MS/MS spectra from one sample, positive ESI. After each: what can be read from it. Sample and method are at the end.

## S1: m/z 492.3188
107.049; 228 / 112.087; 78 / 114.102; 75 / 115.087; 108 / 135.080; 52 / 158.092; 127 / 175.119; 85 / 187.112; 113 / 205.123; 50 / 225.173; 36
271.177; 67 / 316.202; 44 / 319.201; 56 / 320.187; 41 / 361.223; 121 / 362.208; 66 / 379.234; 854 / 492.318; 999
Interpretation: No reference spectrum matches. Tentative formulas, best first: C25H42N5O5+ 0.09. By mass alone: 158.092 C6H12N3O2+, 115.087 C5H11N2O+, 114.102 C5H12N3+, 112.087 C5H10N3+. Retention time: 3.2 min.

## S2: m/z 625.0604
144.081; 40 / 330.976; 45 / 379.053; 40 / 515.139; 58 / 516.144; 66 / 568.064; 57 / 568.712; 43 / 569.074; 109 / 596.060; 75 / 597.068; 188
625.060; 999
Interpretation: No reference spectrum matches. No confident formula. Mass differences fit CO to 597.068. By mass alone: 144.081 C10H10N+. Retention time: 6.0 min.

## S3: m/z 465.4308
81.070; 560 "C6H9+" / 95.086; 998 "C7H11+" / 97.101; 204 "C7H13+" / 107.086; 154 "C8H11+" / 109.101; 927 "C8H13+" / 123.117; 862 "C9H15+" / 135.117; 214 "C10H15+" / 137.132; 999 "C10H17+" / 149.132; 468 "C11H17+" / 151.148; 220 "C11H19+"
163.148; 603 "C12H19+" / 165.164; 163 "C12H21+" / 177.163; 361 "C13H21+" / 179.180; 221 "C13H23+" / 191.179; 547 "C14H23+" / 219.211; 153 "C16H27+" / 231.211; 146 "C17H27+" / 411.399; 683 "C30H51+ (loss of 3 H2O)"
Interpretation: Ion C30H57O3+, likely [M+H]+ of C30H56O3; structure open. Estimated probability 0.87. Retention time: 8.1 min.

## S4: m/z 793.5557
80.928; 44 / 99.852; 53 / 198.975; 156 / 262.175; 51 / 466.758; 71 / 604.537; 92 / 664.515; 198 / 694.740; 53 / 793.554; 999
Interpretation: Ion C42H78N2NaO10+, likely [M+Na]+ of C42H78N2O10; structure open. This ion alone may not settle the call. Estimated probability 0.75. Retention time: 9.3 min.

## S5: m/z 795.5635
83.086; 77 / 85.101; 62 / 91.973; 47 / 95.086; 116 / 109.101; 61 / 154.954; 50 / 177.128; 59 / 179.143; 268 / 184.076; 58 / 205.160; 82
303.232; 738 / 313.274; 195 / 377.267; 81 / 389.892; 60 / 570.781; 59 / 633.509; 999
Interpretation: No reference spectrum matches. No confident formula. Mass differences fit C6H10O5 to 633.509. By mass alone: 109.101 C8H13+, 95.086 C7H11+, 85.101 C6H13+, 83.086 C6H11+. Retention time: 9.5 min.

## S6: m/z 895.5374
259.935; 21 / 285.158; 35 / 386.328; 20 / 440.194; 27 / 454.209; 29 / 455.218; 325 / 456.226; 62 / 524.018; 21 / 539.242; 48 / 540.244; 140 "C36H32N2O3+•"
541.235; 130 / 605.272; 53 "C34H38N4NaO5+" / 623.284; 999 / 895.531; 91 "precursor"
Interpretation: Ion C54H72N4NaO6+, likely [M+Na]+ of C54H72N4O6; structure open. Class: Tetrapyrroles and derivatives. This ion alone may not settle the call. Estimated probability 0.71. Retention time: 9.8 min.

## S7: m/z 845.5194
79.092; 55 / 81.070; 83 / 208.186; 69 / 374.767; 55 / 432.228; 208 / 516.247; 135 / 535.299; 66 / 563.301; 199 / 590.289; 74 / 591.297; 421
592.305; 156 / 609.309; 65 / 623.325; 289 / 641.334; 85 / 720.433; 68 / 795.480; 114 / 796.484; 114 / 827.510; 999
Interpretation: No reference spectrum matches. No confident formula. Mass differences fit H2O to 827.510. By mass alone: 81.070 C6H9+. Retention time: 10.1 min.

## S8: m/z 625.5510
83.086; 34 / 95.086; 48 "C7H11+" / 108.997; 34 / 109.102; 33 / 115.087; 999 "C5H11N2O+" / 116.071; 88 "C5H10NO2+" / 131.020; 33 / 141.065; 34 / 347.307; 63 / 351.299; 36
357.313; 32 / 365.316; 284 "C22H41N2O2+" / 366.300; 99 "C22H40NO3+" / 383.327; 115 "C22H43N2O3+" / 573.604; 30 / 588.169; 37 / 607.544; 53 "C37H71N2O4+ (loss of H2O)" / 625.554; 269 "precursor"
Interpretation: Ion C37H73N2O5+, likely [M+H]+ of C37H72N2O5; structure open. Estimated probability 0.97. Retention time: 10.5 min.
Possible structures for C37H72N2O5 [M+H]+ (probability): Ornithine-containing lipid, CC(C)CCCCCCCCCCCC(=O)OC(CCCCCCCCCCCC(C)C)CC(=O)NC(CCCN)C(=O)O, p=0.14 | CCCCCCCCCCCCCCCC(=O)OC(CCCCCCCC)CCCCCCC(=O)NC(CCCN)C(=O)O, p=0.04 | something else, p=0.82

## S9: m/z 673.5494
91.869; 51 / 137.069; 999 "C5H10N2NaO+" / 202.242; 42 / 264.820; 45 / 387.155; 52 / 391.295; 69 / 462.560; 50 / 480.842; 50 / 540.559; 44 / 559.471; 153
655.535; 59 "C39H72N2NaO4+ (loss of H2O)" / 656.525; 87 "C39H71NNaO5+ (loss of NH3)" / 673.549; 913 "precursor"
Interpretation: Ion C39H74N2NaO5+, likely [M+Na]+ of C39H74N2O5; structure open. Class: Carboxylic acids and derivatives. Estimated probability 0.89. Retention time: 10.7 min.
Possible structures for C39H74N2O5 [M+Na]+ (probability): CCCCCCCCC=CCCCCCCCC(=O)OC(CCCCCCCC)CCCCCCC(=O)NC(CCCN)C(=O)O, p=0.18 | CCCCCCCCC=CCCCCCCCC(=O)OC(CCCCCCC)CCCCCCCC(=O)NC(CCCN)C(=O)O (in silico), p=0.03 | something else, p=0.79

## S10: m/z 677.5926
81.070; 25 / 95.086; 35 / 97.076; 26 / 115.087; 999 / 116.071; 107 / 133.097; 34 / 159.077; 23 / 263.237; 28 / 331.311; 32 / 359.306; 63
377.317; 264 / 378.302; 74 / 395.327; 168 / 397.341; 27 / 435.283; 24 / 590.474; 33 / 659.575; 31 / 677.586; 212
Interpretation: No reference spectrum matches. No confident formula. By mass alone: 116.071 C5H10NO2+, 115.087 C5H11N2O+. Retention time: 10.8 min.

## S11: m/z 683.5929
115.087; 999 "C5H11N2O+" / 116.071; 131 "C5H10NO2+" / 134.054; 40 / 166.081; 44 / 236.150; 121 "C10H22NO5+" / 274.168; 48 / 305.267; 47 "C17H37O4+" / 347.305; 53 "C22H39N2O+" / 365.318; 284 "C22H41N2O2+" / 366.303; 55
383.327; 236 "C22H43N2O3+" / 399.930; 58 / 683.592; 263 "precursor"
Interpretation: Ion C40H79N2O6+, likely [M+H]+ of C40H78N2O6; structure open. Class: Carboxylic acids and derivatives. This scan alone may not settle the call. Estimated probability 0.89. Retention time: 11.5 min.

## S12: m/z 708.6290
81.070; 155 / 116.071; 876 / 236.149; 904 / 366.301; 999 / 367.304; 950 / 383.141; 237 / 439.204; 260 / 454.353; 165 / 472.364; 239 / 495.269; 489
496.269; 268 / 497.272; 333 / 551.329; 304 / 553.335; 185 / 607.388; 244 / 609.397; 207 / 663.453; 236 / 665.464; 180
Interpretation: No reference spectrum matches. No confident formula. By mass alone: 116.071 C5H10NO2+, 81.070 C6H9+. Retention time: 11.9 min.

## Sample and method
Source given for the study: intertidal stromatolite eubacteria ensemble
MS platform: Q Exactive
Preparation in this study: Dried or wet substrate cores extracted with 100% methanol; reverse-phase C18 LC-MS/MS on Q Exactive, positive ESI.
Setting: Lower of pool
Method: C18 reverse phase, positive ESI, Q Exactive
Core depth: top
Time: day 1
Material: stromatolite substrate core
Extract: methanol (100%)
Project: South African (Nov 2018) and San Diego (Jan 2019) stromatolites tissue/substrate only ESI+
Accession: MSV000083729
